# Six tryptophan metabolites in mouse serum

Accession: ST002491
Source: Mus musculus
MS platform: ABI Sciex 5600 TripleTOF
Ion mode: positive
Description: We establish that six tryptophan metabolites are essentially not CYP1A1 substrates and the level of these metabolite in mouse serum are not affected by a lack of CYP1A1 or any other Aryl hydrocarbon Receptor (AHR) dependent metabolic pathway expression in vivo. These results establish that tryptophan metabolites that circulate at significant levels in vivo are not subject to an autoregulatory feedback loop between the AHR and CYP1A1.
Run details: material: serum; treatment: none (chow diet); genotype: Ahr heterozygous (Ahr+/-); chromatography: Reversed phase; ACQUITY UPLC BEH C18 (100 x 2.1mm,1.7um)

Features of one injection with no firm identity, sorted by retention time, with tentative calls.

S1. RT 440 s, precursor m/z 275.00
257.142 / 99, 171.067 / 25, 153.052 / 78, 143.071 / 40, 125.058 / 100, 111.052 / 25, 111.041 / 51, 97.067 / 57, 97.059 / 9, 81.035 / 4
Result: Formula: undetermined. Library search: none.

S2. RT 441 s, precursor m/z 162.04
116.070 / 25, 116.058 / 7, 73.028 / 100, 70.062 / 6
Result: Small ions: 73.028 C3H5O2+. Formula: undetermined. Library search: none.

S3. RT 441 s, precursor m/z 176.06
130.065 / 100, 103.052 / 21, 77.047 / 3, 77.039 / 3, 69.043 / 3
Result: Reads as inorganic or metal-containing ion. This scan alone may not settle the call. Confidence 0.78.

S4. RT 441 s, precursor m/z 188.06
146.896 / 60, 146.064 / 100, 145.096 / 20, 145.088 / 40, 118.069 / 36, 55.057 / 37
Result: Reads as inorganic or metal-containing ion. This scan alone may not settle the call. Confidence 0.78.

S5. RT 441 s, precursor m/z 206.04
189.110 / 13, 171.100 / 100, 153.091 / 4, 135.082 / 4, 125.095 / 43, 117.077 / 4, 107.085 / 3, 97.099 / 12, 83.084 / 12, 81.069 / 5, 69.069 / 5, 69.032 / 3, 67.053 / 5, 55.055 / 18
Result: Reads as inorganic or metal-containing ion. This scan alone may not settle the call. Confidence 0.78.

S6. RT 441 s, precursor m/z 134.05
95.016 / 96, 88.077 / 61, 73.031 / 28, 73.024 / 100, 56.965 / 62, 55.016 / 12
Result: Reads as inorganic or metal-containing ion. This scan alone may not settle the call. Confidence 0.78.

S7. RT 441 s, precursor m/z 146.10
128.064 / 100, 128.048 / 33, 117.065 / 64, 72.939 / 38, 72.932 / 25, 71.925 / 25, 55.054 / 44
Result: Reads as inorganic or metal-containing ion. This scan alone may not settle the call. Confidence 0.78.

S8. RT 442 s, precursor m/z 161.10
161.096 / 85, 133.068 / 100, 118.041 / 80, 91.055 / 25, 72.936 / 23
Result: Reads as inorganic or metal-containing ion. This scan alone may not settle the call. Confidence 0.78.

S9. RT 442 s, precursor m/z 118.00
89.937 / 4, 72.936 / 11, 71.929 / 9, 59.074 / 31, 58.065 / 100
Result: Reads as inorganic or metal-containing ion. This scan alone may not settle the call. Confidence 0.78.

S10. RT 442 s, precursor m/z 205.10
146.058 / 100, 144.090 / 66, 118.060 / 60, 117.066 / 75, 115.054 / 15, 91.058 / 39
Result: Reads as inorganic or metal-containing ion. This scan alone may not settle the call. Confidence 0.78.

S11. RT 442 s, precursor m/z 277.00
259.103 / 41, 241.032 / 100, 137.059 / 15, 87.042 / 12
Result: Reads as inorganic or metal-containing ion. This scan alone may not settle the call. Confidence 0.78.

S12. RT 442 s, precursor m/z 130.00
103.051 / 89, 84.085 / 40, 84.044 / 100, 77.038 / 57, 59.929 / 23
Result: Reads as inorganic or metal-containing ion. This scan alone may not settle the call. Confidence 0.78.

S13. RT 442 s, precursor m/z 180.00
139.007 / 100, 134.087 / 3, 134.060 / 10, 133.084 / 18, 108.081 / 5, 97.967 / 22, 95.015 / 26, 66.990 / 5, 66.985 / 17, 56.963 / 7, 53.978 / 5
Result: Probably not a sample metabolite as such: calcium adduct ion, CaC6H8N2S+. Confidence 0.60.

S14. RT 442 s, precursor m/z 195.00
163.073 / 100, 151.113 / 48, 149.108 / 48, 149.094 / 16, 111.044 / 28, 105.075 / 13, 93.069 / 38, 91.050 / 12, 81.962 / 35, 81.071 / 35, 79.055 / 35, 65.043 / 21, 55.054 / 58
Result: Formula: undetermined. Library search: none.

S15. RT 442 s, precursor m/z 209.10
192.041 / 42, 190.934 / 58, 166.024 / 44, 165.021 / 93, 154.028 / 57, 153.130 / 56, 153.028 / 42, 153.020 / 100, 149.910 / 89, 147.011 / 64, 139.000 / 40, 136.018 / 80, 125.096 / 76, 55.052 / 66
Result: Reads as inorganic or metal-containing ion. This scan alone may not settle the call. Confidence 0.78.

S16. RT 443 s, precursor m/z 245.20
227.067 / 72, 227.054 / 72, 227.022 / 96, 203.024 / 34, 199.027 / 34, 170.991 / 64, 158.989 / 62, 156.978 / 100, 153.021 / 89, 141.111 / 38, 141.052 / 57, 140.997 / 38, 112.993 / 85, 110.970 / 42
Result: Reads as inorganic or metal-containing ion. This scan alone may not settle the call. Confidence 0.78.

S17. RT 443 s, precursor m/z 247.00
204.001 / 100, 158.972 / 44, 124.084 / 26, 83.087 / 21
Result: Reads as inorganic or metal-containing ion. This scan alone may not settle the call. Confidence 0.78.

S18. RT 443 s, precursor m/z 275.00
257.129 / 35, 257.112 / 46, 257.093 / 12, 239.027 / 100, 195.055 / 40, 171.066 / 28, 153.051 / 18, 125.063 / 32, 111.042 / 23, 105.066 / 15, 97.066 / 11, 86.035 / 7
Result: Formula: undetermined. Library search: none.

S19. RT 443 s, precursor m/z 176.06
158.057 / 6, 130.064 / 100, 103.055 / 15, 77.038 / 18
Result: Reads as inorganic or metal-containing ion. This scan alone may not settle the call. Confidence 0.78.

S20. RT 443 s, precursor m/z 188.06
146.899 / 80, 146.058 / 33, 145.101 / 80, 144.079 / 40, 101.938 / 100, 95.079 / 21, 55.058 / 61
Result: Reads as inorganic or metal-containing ion. This scan alone may not settle the call. Confidence 0.78.

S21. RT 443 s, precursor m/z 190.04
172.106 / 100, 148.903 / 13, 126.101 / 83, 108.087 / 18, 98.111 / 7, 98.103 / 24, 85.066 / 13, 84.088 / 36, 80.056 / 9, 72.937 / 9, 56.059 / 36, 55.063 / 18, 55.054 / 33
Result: Reads as inorganic or metal-containing ion. This scan alone may not settle the call. Confidence 0.78.

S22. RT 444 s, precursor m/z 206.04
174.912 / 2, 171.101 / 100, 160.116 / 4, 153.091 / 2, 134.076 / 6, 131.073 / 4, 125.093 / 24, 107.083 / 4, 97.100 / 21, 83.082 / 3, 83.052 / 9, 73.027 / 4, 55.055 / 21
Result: Reads as inorganic or metal-containing ion. This scan alone may not settle the call. Confidence 0.78.

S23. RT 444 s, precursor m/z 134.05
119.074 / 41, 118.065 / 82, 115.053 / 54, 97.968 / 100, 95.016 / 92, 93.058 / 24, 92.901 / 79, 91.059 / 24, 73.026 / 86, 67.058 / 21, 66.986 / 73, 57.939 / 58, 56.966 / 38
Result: Reads as inorganic or metal-containing ion. This scan alone may not settle the call. Confidence 0.78.

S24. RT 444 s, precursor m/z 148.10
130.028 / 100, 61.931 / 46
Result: Reads as inorganic or metal-containing ion. This scan alone may not settle the call. Confidence 0.77.

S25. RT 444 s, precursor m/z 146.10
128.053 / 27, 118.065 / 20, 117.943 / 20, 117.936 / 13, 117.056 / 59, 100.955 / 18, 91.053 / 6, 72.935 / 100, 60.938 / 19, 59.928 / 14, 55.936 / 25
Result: Reads as inorganic or metal-containing ion. This scan alone may not settle the call. Confidence 0.78.

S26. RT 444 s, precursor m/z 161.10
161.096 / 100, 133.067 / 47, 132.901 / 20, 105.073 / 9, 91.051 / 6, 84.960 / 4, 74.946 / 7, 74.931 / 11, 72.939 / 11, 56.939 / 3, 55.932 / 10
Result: Reads as inorganic or metal-containing ion. This scan alone may not settle the call. Confidence 0.78.

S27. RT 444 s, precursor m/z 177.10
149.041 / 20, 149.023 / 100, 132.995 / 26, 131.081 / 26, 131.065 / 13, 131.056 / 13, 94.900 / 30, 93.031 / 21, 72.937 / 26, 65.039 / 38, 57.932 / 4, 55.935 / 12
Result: Small ions: 131.081 C5H11N2O2+, 65.039 C5H5+. Formula: undetermined. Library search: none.

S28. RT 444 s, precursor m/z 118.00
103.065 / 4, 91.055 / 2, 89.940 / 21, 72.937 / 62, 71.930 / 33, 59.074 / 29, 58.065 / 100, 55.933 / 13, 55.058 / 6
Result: Reads as inorganic or metal-containing ion. Confidence 0.80.

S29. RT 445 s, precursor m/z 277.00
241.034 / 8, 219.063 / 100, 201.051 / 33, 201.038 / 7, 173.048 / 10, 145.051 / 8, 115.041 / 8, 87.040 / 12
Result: Reads as inorganic or metal-containing ion. This scan alone may not settle the call. Confidence 0.78.
